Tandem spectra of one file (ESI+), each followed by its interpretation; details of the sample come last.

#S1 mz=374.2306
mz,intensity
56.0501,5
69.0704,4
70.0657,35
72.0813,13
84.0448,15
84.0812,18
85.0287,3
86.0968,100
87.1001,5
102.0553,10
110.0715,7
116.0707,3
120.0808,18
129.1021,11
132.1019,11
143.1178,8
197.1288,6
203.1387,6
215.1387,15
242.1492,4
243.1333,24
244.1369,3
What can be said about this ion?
Low-mass fragments fit 120.0808 C8H10N+, 110.0715 C5H8N3+, 102.0553 C4H8NO2+, 86.0968 C5H12N+, 84.0812 C5H10N+, 84.0448 C4H6NO+, 72.0813 C4H10N+, 70.0657 C4H8N+. Retention time: 2.3 min.

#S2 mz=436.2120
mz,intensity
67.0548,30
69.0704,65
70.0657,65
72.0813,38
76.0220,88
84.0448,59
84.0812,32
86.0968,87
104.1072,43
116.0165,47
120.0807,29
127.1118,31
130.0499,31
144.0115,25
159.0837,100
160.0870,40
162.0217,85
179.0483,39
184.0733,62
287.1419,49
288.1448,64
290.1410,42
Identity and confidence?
Low-mass fragments fit 130.0499 C5H8NO3+, 127.1118 C8H15O+, 120.0807 C8H10N+, 104.1072 C5H14NO+, 86.0968 C5H12N+, 84.0812 C5H10N+, 84.0448 C4H6NO+, 72.0813 C4H10N+, 70.0657 C4H8N+, 69.0704 C5H9+, 67.0548 C5H7+. Retention time: 2.4 min.

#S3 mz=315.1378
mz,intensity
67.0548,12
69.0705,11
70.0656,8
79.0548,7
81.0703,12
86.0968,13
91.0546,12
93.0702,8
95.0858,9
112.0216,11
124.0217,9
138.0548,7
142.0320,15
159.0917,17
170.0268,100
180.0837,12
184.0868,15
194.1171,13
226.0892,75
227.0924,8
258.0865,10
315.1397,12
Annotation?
Low-mass fragments fit 159.0917 C10H11N2+, 95.0858 C7H11+, 93.0702 C7H9+, 91.0546 C7H7+, 86.0968 C5H12N+, 81.0703 C6H9+, 79.0548 C6H7+, 70.0656 C4H8N+, 69.0705 C5H9+, 67.0548 C5H7+. Retention time: 2.4 min.

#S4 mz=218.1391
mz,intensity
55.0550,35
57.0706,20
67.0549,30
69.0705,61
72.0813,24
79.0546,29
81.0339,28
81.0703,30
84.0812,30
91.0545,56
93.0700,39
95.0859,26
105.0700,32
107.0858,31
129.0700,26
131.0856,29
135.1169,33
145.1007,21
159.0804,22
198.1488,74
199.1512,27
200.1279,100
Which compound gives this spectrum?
Ion formula probably C10H20NO4+. Confidence 0.62. Retention time: 2.5 min.
Peak assignments: 200.1279 = C10H18NO3+ (H2O lost) | 129.0700 = C10H9+ (H11NO4 lost) | 107.0858 = C8H11+ | 105.0700 = C8H9+ | 95.0859 = C7H11+ | 93.0700 = C7H9+ | 91.0545 = C7H7+ | 84.0812 = C5H10N+ | 81.0703 = C6H9+ | 81.0339 = C5H5O+ | 79.0546 = C6H7+ | 72.0813 = C4H10N+ | 69.0705 = C5H9+ | 67.0549 = C5H7+ | 57.0706 = C4H9+ | 55.0550 = C4H7+

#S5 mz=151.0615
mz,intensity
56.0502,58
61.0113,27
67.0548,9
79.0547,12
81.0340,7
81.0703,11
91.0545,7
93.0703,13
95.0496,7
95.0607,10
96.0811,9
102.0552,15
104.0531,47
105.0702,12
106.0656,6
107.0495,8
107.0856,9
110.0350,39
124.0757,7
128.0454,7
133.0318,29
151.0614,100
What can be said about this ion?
Ion formula C5H12NO2S+; adduct and structure open. What was isolated is the M+1 isotope of that ion. Confidence 0.98. Retention time: 2.5 min.

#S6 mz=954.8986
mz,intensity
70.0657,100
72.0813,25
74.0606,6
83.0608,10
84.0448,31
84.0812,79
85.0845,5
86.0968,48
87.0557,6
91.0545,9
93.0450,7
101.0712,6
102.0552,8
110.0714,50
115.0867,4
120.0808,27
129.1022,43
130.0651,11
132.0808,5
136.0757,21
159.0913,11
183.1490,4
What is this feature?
Low-mass fragments fit 159.0913 C10H11N2+, 132.0808 C9H10N+, 130.0651 C9H8N+, 120.0808 C8H10N+, 110.0714 C5H8N3+, 102.0552 C4H8NO2+, 101.0712 C4H9N2O+, 93.0450 C5H5N2+, 91.0545 C7H7+, 87.0557 C3H7N2O+, 86.0968 C5H12N+, 84.0812 C5H10N+, 84.0448 C4H6NO+, 83.0608 C4H7N2+, 74.0606 C3H8NO+, 72.0813 C4H10N+, 70.0657 C4H8N+. Retention time: 2.5 min.

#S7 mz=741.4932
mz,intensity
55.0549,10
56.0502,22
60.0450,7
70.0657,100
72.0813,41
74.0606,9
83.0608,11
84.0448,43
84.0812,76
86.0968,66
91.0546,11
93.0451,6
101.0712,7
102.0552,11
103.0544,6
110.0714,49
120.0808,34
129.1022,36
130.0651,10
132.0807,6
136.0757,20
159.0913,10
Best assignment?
Low-mass fragments fit 159.0913 C10H11N2+, 132.0807 C9H10N+, 130.0651 C9H8N+, 120.0808 C8H10N+, 110.0714 C5H8N3+, 103.0544 C8H7+, 102.0552 C4H8NO2+, 101.0712 C4H9N2O+, 93.0451 C5H5N2+, 91.0546 C7H7+, 86.0968 C5H12N+, 84.0812 C5H10N+, 84.0448 C4H6NO+, 83.0608 C4H7N2+, 74.0606 C3H8NO+, 72.0813 C4H10N+, 70.0657 C4H8N+, 60.0450 C2H6NO+, 56.0502 C3H6N+, 55.0549 C4H7+. Retention time: 2.5 min.

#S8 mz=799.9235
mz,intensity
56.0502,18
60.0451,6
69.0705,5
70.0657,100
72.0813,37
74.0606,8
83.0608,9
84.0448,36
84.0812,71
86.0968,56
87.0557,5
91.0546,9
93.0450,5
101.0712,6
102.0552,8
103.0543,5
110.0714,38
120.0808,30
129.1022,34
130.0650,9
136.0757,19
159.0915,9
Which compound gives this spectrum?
Low-mass fragments fit 159.0915 C10H11N2+, 130.0650 C9H8N+, 120.0808 C8H10N+, 110.0714 C5H8N3+, 102.0552 C4H8NO2+, 101.0712 C4H9N2O+, 93.0450 C5H5N2+, 91.0546 C7H7+, 87.0557 C3H7N2O+, 86.0968 C5H12N+, 84.0812 C5H10N+, 84.0448 C4H6NO+, 83.0608 C4H7N2+, 74.0606 C3H8NO+, 72.0813 C4H10N+, 70.0657 C4H8N+, 69.0705 C5H9+, 60.0451 C2H6NO+, 56.0502 C3H6N+. Retention time: 2.5 min.

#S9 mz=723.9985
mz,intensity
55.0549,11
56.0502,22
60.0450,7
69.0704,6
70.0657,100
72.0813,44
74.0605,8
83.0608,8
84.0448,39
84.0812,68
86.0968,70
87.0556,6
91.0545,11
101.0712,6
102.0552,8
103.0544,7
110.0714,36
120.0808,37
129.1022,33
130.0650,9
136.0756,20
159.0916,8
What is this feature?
Low-mass fragments fit 159.0916 C10H11N2+, 130.0650 C9H8N+, 120.0808 C8H10N+, 110.0714 C5H8N3+, 103.0544 C8H7+, 102.0552 C4H8NO2+, 101.0712 C4H9N2O+, 91.0545 C7H7+, 87.0556 C3H7N2O+, 86.0968 C5H12N+, 84.0812 C5H10N+, 84.0448 C4H6NO+, 83.0608 C4H7N2+, 74.0605 C3H8NO+, 72.0813 C4H10N+, 70.0657 C4H8N+, 69.0704 C5H9+, 60.0450 C2H6NO+, 56.0502 C3H6N+, 55.0549 C4H7+. Retention time: 2.5 min.

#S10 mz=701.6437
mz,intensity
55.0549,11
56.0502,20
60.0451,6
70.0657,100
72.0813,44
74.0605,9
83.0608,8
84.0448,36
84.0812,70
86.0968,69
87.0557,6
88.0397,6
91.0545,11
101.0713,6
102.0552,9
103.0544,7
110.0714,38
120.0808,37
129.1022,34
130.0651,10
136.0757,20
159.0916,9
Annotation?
Low-mass fragments fit 159.0916 C10H11N2+, 130.0651 C9H8N+, 120.0808 C8H10N+, 110.0714 C5H8N3+, 103.0544 C8H7+, 102.0552 C4H8NO2+, 101.0713 C4H9N2O+, 91.0545 C7H7+, 88.0397 C3H6NO2+, 87.0557 C3H7N2O+, 86.0968 C5H12N+, 84.0812 C5H10N+, 84.0448 C4H6NO+, 83.0608 C4H7N2+, 74.0605 C3H8NO+, 72.0813 C4H10N+, 70.0657 C4H8N+, 60.0451 C2H6NO+, 56.0502 C3H6N+, 55.0549 C4H7+. Retention time: 2.5 min.

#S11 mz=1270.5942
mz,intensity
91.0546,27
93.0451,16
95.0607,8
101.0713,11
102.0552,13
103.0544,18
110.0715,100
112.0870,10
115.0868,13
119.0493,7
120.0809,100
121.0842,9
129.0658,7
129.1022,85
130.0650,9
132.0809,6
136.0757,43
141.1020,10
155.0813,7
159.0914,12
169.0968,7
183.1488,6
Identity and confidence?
Low-mass fragments fit 159.0914 C10H11N2+, 132.0809 C9H10N+, 130.0650 C9H8N+, 129.0658 C5H9N2O2+, 120.0809 C8H10N+, 115.0868 C5H11N2O+, 112.0870 C5H10N3+, 110.0715 C5H8N3+, 103.0544 C8H7+, 102.0552 C4H8NO2+, 101.0713 C4H9N2O+, 95.0607 C5H7N2+, 93.0451 C5H5N2+, 91.0546 C7H7+. Retention time: 2.5 min.

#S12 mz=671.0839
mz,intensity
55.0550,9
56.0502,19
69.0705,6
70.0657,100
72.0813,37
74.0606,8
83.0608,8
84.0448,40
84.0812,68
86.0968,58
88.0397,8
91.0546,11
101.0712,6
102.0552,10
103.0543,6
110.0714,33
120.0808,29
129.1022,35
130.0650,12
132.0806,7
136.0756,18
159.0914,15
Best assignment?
Low-mass fragments fit 159.0914 C10H11N2+, 132.0806 C9H10N+, 130.0650 C9H8N+, 120.0808 C8H10N+, 110.0714 C5H8N3+, 103.0543 C8H7+, 102.0552 C4H8NO2+, 101.0712 C4H9N2O+, 91.0546 C7H7+, 88.0397 C3H6NO2+, 86.0968 C5H12N+, 84.0812 C5H10N+, 84.0448 C4H6NO+, 83.0608 C4H7N2+, 74.0606 C3H8NO+, 72.0813 C4H10N+, 70.0657 C4H8N+, 69.0705 C5H9+, 56.0502 C3H6N+, 55.0550 C4H7+. Retention time: 2.5 min.

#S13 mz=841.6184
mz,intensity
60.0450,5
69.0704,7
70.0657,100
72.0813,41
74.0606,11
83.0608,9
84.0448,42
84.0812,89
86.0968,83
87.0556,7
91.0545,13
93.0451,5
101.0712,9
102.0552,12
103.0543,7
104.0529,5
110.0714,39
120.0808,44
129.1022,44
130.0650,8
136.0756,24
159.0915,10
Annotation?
Low-mass fragments fit 159.0915 C10H11N2+, 130.0650 C9H8N+, 120.0808 C8H10N+, 110.0714 C5H8N3+, 103.0543 C8H7+, 102.0552 C4H8NO2+, 101.0712 C4H9N2O+, 91.0545 C7H7+, 87.0556 C3H7N2O+, 86.0968 C5H12N+, 84.0812 C5H10N+, 84.0448 C4H6NO+, 83.0608 C4H7N2+, 74.0606 C3H8NO+, 72.0813 C4H10N+, 70.0657 C4H8N+, 69.0704 C5H9+, 60.0450 C2H6NO+. Retention time: 2.5 min.

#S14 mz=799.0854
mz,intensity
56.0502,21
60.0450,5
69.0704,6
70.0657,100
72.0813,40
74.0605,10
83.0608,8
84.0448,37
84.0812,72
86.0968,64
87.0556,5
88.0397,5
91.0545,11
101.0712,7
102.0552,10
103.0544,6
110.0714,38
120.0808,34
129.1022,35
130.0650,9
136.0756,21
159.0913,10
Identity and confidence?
Low-mass fragments fit 159.0913 C10H11N2+, 130.0650 C9H8N+, 120.0808 C8H10N+, 110.0714 C5H8N3+, 103.0544 C8H7+, 102.0552 C4H8NO2+, 101.0712 C4H9N2O+, 91.0545 C7H7+, 87.0556 C3H7N2O+, 86.0968 C5H12N+, 84.0812 C5H10N+, 84.0448 C4H6NO+, 83.0608 C4H7N2+, 74.0605 C3H8NO+, 72.0813 C4H10N+, 70.0657 C4H8N+, 69.0704 C5H9+, 60.0450 C2H6NO+, 56.0502 C3H6N+. Retention time: 2.5 min.

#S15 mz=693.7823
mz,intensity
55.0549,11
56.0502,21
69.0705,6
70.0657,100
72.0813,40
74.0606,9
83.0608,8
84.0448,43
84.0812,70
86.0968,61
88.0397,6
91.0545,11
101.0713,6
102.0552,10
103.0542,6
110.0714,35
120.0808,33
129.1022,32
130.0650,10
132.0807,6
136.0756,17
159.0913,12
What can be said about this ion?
Low-mass fragments fit 159.0913 C10H11N2+, 132.0807 C9H10N+, 130.0650 C9H8N+, 120.0808 C8H10N+, 110.0714 C5H8N3+, 103.0542 C8H7+, 102.0552 C4H8NO2+, 101.0713 C4H9N2O+, 91.0545 C7H7+, 88.0397 C3H6NO2+, 86.0968 C5H12N+, 84.0812 C5H10N+, 84.0448 C4H6NO+, 83.0608 C4H7N2+, 74.0606 C3H8NO+, 72.0813 C4H10N+, 70.0657 C4H8N+, 69.0705 C5H9+, 56.0502 C3H6N+, 55.0549 C4H7+. Retention time: 2.6 min.

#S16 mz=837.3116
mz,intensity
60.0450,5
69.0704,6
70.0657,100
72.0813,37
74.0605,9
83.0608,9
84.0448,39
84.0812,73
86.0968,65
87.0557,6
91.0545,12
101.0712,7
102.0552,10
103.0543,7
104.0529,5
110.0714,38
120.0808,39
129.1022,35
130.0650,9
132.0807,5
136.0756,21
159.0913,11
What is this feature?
Low-mass fragments fit 159.0913 C10H11N2+, 132.0807 C9H10N+, 130.0650 C9H8N+, 120.0808 C8H10N+, 110.0714 C5H8N3+, 103.0543 C8H7+, 102.0552 C4H8NO2+, 101.0712 C4H9N2O+, 91.0545 C7H7+, 87.0557 C3H7N2O+, 86.0968 C5H12N+, 84.0812 C5H10N+, 84.0448 C4H6NO+, 83.0608 C4H7N2+, 74.0605 C3H8NO+, 72.0813 C4H10N+, 70.0657 C4H8N+, 69.0704 C5H9+, 60.0450 C2H6NO+. Retention time: 2.6 min.

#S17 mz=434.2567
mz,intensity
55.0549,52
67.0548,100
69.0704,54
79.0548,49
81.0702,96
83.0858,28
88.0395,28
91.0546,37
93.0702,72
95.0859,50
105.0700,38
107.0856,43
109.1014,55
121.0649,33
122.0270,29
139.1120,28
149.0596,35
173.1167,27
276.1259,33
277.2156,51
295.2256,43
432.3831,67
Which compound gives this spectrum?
Ion C21H40NO6S+, likely [M+H]+ of C21H39NO6S; structure open. Confidence 0.86. Retention time: 2.6 min.
Peak assignments: 277.2156 = C18H29O2+ | 276.1259 = C12H22NO4S+ | 173.1167 = C9H17O3+ | 149.0596 = C9H9O2+ | 139.1120 = C9H15O+ | 122.0270 = C3H8NO2S+ | 121.0649 = C8H9O+ | 109.1014 = C8H13+ | 107.0856 = C8H11+ | 105.0700 = C8H9+ | 95.0859 = C7H11+ | 93.0702 = C7H9+ | 91.0546 = C7H7+ | 88.0395 = C3H6NO2+ | 83.0858 = C6H11+ | 81.0702 = C6H9+ | 79.0548 = C6H7+ | 69.0704 = C5H9+ | 67.0548 = C5H7+ | 55.0549 = C4H7+

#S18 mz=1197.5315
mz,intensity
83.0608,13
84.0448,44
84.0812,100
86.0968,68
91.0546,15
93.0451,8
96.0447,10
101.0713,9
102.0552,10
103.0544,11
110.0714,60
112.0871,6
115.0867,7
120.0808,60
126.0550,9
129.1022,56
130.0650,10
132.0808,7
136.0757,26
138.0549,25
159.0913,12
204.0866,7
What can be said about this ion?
Ion formula probably C57H77N14O11S2+. Confidence 0.53. Retention time: 2.6 min.
Peak assignments: 204.0866 = C8H14NO5+ | 159.0913 = C10H11N2+ | 138.0549 = C7H8NO2+ | 136.0757 = C8H10NO+ | 132.0808 = C9H10N+ | 130.0650 = C9H8N+ | 129.1022 = C6H13N2O+ | 126.0550 = C6H8NO2+ | 120.0808 = C8H10N+ | 115.0867 = C5H11N2O+ | 112.0871 = C5H10N3+ | 110.0714 = C5H8N3+ | 103.0544 = C8H7+ | 102.0552 = C4H8NO2+ | 101.0713 = C4H9N2O+ | 96.0447 = C5H6NO+ | 93.0451 = C5H5N2+ | 91.0546 = C7H7+ | 86.0968 = C5H12N+ | 84.0812 = C5H10N+ | 84.0448 = C4H6NO+ | 83.0608 = C4H7N2+

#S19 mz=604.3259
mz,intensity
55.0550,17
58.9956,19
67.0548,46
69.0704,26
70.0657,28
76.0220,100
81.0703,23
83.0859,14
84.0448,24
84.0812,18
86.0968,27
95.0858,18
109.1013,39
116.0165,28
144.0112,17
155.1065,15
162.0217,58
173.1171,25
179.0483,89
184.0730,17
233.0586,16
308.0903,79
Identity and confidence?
Ion C28H50N3O9S+, likely [M+H]+ of C28H49N3O9S; structure open. This scan alone may not settle the call. Confidence 0.70. Retention time: 2.6 min.
Peak assignments: 179.0483 = C5H11N2O3S+ | 173.1171 = C9H17O3+ | 162.0217 = C5H8NO3S+ | 155.1065 = C9H15O2+ | 144.0112 = C5H6NO2S+ | 116.0165 = C4H6NOS+ | 109.1013 = C8H13+ | 95.0858 = C7H11+ | 86.0968 = C5H12N+ | 84.0812 = C5H10N+ | 84.0448 = C4H6NO+ | 83.0859 = C6H11+ | 81.0703 = C6H9+ | 76.0220 = C2H6NS+ | 70.0657 = C4H8N+ | 69.0704 = C5H9+ | 67.0548 = C5H7+ | 58.9956 = C2H3S+ | 55.0550 = C4H7+

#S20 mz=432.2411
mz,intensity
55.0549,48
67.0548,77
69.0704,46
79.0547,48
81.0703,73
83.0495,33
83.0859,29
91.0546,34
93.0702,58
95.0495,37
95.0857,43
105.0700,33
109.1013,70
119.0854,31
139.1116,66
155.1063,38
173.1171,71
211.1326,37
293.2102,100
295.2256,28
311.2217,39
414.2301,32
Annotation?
Low-mass fragments fit 119.0854 C9H11+, 109.1013 C8H13+, 105.0700 C8H9+, 95.0857 C7H11+, 95.0495 C6H7O+, 93.0702 C7H9+, 91.0546 C7H7+, 83.0859 C6H11+, 83.0495 C5H7O+, 81.0703 C6H9+, 79.0547 C6H7+, 69.0704 C5H9+, 67.0548 C5H7+, 55.0549 C4H7+. Retention time: 2.6 min.

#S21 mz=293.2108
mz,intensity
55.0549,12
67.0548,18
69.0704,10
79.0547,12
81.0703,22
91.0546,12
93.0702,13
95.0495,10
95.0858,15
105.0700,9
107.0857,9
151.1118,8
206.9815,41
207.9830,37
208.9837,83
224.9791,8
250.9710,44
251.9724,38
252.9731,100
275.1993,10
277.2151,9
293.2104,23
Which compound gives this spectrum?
Ion formula C18H29O3+; adduct and structure open. Much of the strong signal is not assigned to this ion. Retention time: 2.6 min.

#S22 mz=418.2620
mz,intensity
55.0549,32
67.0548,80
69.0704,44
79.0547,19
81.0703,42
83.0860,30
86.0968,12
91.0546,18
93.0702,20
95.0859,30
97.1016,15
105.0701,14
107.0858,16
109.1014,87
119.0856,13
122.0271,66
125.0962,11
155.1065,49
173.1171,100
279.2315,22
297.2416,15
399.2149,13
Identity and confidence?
Ion C21H40NO5S+, likely [M+H]+ of C21H39NO5S; structure open. Confidence 0.90. Retention time: 2.6 min.
Peak assignments: 297.2416 = C18H33O3+ | 279.2315 = C18H31O2+ | 173.1171 = C9H17O3+ | 155.1065 = C9H15O2+ | 125.0962 = C8H13O+ | 122.0271 = C3H8NO2S+ | 119.0856 = C9H11+ | 109.1014 = C8H13+ | 107.0858 = C8H11+ | 105.0701 = C8H9+ | 97.1016 = C7H13+ | 95.0859 = C7H11+ | 93.0702 = C7H9+ | 91.0546 = C7H7+ | 86.0968 = C5H12N+ | 83.0860 = C6H11+ | 81.0703 = C6H9+ | 79.0547 = C6H7+ | 69.0704 = C5H9+ | 67.0548 = C5H7+ | 55.0549 = C4H7+

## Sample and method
Source: Mus musculus
Mass spectrometer: Q Exactive Plus
Time: 17 days after infection
Material: oesophagus
Strain: C3H/HeJ
Treatment: infected, carnitine
Health: acute Chagas disease
Method: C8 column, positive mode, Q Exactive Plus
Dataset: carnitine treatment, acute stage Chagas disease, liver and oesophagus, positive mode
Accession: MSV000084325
